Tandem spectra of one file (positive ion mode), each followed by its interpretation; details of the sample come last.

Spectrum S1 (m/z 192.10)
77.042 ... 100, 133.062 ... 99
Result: Reads as inorganic or metal-containing ion. A better scan would help confirm this. Estimated probability 0.78. It comes off at 1122 s.

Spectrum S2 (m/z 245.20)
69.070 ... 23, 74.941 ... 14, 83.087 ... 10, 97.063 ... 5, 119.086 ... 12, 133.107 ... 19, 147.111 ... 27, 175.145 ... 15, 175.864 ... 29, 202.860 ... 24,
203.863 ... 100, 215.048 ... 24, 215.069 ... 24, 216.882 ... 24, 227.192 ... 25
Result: Reads as inorganic or metal-containing ion. A better scan would help confirm this. Estimated probability 0.78. It comes off at 1124 s.

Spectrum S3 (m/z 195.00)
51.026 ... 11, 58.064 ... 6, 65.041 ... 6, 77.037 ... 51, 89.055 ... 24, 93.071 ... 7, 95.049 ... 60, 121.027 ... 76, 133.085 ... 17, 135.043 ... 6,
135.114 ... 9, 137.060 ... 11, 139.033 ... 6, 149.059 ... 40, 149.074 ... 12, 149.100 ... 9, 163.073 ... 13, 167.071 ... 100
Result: Not annotated. It comes off at 1123 s.

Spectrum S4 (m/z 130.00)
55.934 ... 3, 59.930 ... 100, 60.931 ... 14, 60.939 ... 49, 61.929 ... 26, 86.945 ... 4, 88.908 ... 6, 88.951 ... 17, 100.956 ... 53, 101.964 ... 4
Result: Reads as inorganic or metal-containing ion. Estimated probability 0.80. It comes off at 1123 s.

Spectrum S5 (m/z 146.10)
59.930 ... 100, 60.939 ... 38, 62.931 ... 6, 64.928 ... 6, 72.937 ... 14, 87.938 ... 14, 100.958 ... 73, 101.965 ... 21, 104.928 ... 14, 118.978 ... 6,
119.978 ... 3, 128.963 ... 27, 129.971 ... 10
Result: Reads as inorganic or metal-containing ion. Estimated probability 0.80. It comes off at 1123 s.

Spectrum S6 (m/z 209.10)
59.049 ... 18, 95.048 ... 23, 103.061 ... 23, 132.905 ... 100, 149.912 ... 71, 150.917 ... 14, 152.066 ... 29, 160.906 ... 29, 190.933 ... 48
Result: Reads as inorganic or metal-containing ion. A better scan would help confirm this. Estimated probability 0.78. It comes off at 1124 s.

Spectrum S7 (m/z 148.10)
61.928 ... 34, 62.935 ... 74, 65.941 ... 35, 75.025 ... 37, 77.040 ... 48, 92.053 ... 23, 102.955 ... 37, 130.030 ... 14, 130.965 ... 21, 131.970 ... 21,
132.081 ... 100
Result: Reads as inorganic or metal-containing ion. A better scan would help confirm this. Estimated probability 0.78. It comes off at 1122 s.

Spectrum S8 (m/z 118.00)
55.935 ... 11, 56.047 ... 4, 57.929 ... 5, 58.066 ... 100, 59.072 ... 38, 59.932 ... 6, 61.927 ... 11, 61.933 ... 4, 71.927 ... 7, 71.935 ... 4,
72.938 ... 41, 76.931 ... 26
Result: Reads as inorganic or metal-containing ion. A better scan would help confirm this. Estimated probability 0.78. It comes off at 1123 s.

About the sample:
Source: Mus musculus
Instrument: ABI Sciex 5600 TripleTOF
Genotype: wild type
Treatment: PCB126
Material: serum
This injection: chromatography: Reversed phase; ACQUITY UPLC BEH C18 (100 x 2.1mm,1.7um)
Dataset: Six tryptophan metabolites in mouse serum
